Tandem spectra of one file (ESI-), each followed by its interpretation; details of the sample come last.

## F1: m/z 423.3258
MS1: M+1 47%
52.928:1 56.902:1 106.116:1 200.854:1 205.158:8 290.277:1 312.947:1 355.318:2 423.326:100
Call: Likely formula C29H44O2 ([M-H]-, ion C29H43O2-). Eluted at 6.8 min. CE 30.

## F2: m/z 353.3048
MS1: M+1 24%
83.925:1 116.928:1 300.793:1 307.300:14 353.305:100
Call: Mass differences fit CH2O2 to 307.300. Tentative composition C22H41O3-. Eluted at 6.8 min. CE 30.

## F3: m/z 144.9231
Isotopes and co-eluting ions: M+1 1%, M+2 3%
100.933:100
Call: Reads as inorganic or metal-containing ion. This scan alone may not settle the call. Eluted at 6.8 min. CE 30.

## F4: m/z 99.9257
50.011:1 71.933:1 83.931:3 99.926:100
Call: Reads as inorganic or metal-containing ion. Eluted at 6.8 min. CE 30.

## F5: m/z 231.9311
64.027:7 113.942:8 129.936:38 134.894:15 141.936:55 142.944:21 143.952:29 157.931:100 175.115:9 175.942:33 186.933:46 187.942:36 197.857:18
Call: Reads as inorganic or metal-containing ion. Eluted at 6.8 min. CE 30.

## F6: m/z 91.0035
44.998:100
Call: Mass differences fit CH2O2 to 44.998. Composition C2H3O4-; not identified further. This scan alone may not settle the call. Eluted at 6.8 min. CE 30.

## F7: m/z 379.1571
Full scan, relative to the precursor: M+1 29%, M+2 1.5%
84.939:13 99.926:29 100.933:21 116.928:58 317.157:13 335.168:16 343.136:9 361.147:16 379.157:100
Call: Reads as metal adduct ion. Eluted at 6.8 min. CE 30.

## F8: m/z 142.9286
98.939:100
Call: Reads as inorganic or metal-containing ion. This scan alone may not settle the call. Eluted at 6.8 min. CE 30.

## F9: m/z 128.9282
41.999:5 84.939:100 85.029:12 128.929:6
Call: Reads as inorganic or metal-containing ion. Eluted at 6.8 min. CE 30.

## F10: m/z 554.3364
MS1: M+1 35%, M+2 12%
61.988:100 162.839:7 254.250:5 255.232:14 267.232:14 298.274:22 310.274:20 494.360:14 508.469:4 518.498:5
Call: Formula candidates: C26H54NO7P2- (score 0.85, explains 73%). Under C26H54NO7P2-: fragment formulas: 310.274 C19H36NO2-, 298.274 C18H36NO2-, 267.232 C17H31O2-, 255.232 C16H31O2-. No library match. Eluted at 6.8 min. CE 30.

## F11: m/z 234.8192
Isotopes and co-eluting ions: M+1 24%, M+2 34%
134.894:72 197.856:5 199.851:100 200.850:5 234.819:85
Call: Reads as inorganic or metal-containing ion. Eluted at 6.8 min. CE 30.

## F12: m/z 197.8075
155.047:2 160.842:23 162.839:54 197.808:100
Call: Reads as inorganic or metal-containing ion. Eluted at 6.8 min. CE 30.

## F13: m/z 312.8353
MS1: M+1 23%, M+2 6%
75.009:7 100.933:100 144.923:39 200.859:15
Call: Reads as inorganic or metal-containing ion. Eluted at 6.8 min. CE 30.

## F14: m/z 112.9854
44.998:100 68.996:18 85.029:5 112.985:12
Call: Mass differences fit CO2 to 68.996. Composition C2F3O2-; not identified further. Much of the strong signal is not assigned to this ion. Eluted at 6.8 min. CE 30.

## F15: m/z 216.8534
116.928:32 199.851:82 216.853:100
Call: Reads as inorganic or metal-containing ion. Eluted at 6.8 min. CE 30.

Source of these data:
Species: Mus musculus
Instrument: Thermo Orbitrap Exploris 120
Study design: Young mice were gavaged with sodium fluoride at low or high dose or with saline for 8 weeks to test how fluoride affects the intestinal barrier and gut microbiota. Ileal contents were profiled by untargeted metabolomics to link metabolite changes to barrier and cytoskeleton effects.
Sample: dose: 24 mg/kg; treatment: sodium fluoride (gavage); extract: 80% methanol-water; material: ileal contents; strain: C57BL/6J; time: 8 weeks
Project: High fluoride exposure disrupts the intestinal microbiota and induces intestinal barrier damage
